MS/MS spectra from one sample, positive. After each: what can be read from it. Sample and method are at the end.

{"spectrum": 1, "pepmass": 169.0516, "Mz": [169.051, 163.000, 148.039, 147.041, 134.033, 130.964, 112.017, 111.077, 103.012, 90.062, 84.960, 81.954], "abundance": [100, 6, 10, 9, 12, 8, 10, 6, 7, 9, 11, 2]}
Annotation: Best ion formula, uncertain: C8H9O4+. A better scan would help confirm this. Retention time: 128 s.

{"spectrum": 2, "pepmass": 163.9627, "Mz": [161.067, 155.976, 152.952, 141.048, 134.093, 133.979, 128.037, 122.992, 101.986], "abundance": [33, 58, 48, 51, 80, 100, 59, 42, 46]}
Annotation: Likely inorganic or metal-containing ion. A better scan would help confirm this. Retention time: 129 s.

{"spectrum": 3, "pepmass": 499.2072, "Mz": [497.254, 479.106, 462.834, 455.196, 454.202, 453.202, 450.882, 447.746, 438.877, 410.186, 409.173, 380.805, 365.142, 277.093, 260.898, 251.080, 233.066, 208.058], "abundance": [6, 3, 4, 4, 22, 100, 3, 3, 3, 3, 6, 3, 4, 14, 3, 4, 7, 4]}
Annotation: Precursor loses CH2O2 to 453.202. Candidate ion formulas, none certain: C26H31N2O8+ (64% of fragment height). If right, neutral C26H30N2O8, [M+H]+. If C26H31N2O8+: assigned ions: 453.202 C25H29N2O6+, 277.093 C11H17O8+, 233.066 C9H13O7+. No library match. Retention time: 157 s.

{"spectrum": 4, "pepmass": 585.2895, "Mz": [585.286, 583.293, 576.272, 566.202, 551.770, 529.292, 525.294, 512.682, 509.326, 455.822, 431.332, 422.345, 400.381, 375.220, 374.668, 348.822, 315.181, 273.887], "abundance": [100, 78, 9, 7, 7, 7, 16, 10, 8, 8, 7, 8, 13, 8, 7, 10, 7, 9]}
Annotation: Best ion formula, uncertain: C24H50KO13+. Another ion of the same compound would help confirm this. Retention time: 174 s.

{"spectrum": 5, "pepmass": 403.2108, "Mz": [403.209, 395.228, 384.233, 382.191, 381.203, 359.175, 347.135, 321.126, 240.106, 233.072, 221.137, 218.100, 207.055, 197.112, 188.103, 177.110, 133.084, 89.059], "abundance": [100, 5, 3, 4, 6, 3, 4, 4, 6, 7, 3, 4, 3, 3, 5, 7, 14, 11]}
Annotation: Formula: undetermined. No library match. Retention time: 194 s.

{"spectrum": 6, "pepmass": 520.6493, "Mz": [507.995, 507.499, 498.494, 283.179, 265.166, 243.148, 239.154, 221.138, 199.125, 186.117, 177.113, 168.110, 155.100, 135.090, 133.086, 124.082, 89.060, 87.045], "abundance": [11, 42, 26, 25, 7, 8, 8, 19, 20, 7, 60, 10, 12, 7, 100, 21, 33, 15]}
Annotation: Formula: undetermined. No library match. Retention time: 231 s.

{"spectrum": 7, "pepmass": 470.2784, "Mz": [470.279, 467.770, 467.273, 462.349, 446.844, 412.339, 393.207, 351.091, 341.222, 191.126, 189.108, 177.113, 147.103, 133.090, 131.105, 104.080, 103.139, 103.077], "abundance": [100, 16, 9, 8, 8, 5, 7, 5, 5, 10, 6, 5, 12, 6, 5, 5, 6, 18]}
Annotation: Formula: undetermined. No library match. Retention time: 267 s.

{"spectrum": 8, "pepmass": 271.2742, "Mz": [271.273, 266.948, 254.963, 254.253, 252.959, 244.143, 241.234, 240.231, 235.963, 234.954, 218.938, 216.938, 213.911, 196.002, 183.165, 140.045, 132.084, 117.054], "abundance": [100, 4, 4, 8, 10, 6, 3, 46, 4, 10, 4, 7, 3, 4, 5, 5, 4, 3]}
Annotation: Best ion formula, uncertain: C16H35N2O+. A better scan would help confirm this. Retention time: 278 s.

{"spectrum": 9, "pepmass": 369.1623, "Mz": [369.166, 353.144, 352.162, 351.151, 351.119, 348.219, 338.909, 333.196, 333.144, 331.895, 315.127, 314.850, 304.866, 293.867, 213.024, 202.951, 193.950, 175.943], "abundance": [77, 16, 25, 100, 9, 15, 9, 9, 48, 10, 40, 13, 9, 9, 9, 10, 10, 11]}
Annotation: Precursor loses H2O to 351.151, 2 H2O to 333.144. Candidate ion formulas, none certain: C15H26N2NaO7+ (44% of fragment height); C21H25N2O2S+ (44% of fragment height). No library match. Retention time: 297 s.

{"spectrum": 10, "pepmass": 315.3013, "Mz": [315.303, 308.908, 306.897, 298.277, 291.919, 287.271, 276.917, 275.899, 257.884, 255.252, 254.247, 240.191, 232.893, 226.211, 221.930, 212.196, 183.179, 133.059], "abundance": [84, 4, 6, 13, 4, 4, 5, 4, 5, 8, 100, 20, 3, 4, 4, 5, 5, 4], "assignment": ["precursor", "", "", "C18H36NO2+", "", "", "", "", "", "", "C16H32NO+", "", "", "", "", "", "", ""]}
Annotation: Best ion formula, uncertain: C18H39N2O2+. A better scan would help confirm this. Retention time: 305 s.

{"spectrum": 11, "pepmass": 313.3219, "Mz": [313.321, 301.206, 296.907, 294.922, 290.891, 284.183, 276.908, 273.105, 270.273, 269.263, 268.319, 268.263, 241.044, 224.107, 202.112, 113.131], "abundance": [100, 1, 2, 4, 2, 2, 3, 2, 2, 11, 3, 43, 2, 2, 2, 2], "assignment": ["precursor", "", "", "", "", "", "", "", "", "", "", "C17H34NO+", "", "", "", "C8H17+"]}
Annotation: Best ion formula, uncertain: C19H41N2O+. A better scan would help confirm this. Retention time: 321 s.
Possible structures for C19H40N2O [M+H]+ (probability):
N-[3-(dimethylamino)propyl]tetradecanamide, CCCCCCCCCCCCCC(=O)NCCCN(C)C: 12%
N-[2-(dimethylamino)ethyl]pentadecanamide, CCCCCCCCCCCCCCC(=O)NCCN(C)C: 6%
none of these: 82%

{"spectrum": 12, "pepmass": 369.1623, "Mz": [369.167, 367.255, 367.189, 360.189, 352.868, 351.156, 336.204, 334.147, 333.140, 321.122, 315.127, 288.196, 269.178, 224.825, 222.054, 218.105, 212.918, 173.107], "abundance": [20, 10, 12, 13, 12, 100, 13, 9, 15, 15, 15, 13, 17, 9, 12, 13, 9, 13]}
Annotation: Precursor loses 2 H2O to 333.140. Candidate ion formulas, none certain: C21H25N2O2S+ (53% of fragment height). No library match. Retention time: 335 s.

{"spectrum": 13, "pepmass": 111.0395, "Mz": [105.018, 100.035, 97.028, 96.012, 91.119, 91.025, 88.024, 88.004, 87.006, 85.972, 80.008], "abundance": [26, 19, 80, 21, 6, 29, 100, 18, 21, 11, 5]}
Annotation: Formula: undetermined. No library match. Retention time: 358 s.

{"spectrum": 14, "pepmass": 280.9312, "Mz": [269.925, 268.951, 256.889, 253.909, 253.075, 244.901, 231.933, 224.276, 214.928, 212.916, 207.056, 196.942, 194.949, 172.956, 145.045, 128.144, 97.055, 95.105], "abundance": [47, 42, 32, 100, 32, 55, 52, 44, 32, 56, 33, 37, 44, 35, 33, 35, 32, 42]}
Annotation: Formula: undetermined. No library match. Retention time: 361 s.

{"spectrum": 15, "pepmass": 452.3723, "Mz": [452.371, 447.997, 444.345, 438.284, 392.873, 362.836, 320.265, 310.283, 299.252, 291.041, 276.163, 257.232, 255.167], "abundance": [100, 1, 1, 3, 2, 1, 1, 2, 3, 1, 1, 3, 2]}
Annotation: Best ion formula, uncertain: C25H51NNaO4+. Another ion of the same compound would help confirm this. Retention time: 449 s.

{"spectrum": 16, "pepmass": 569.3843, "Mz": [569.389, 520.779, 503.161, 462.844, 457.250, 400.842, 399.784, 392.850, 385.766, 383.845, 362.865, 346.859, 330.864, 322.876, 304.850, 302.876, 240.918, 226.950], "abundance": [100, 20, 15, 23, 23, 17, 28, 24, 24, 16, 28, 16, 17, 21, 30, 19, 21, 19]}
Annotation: The ion is C33H54NaO6+. Another ion of the same compound would help confirm this. Some main peaks are unassigned, so the spectrum may be mixed. Retention time: 585 s.

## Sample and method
Organism or sample type: Homo sapiens
Mass spectrometer: maXis
Preparation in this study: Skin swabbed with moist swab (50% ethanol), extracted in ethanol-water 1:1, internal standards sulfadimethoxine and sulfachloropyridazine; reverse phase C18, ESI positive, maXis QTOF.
Material: facial skin swab
Method: C18 reverse phase, ESI positive, maXis
Extract: ethanol-water 1:1
Clinical group: healthy
Data set: Shiseido skin samples
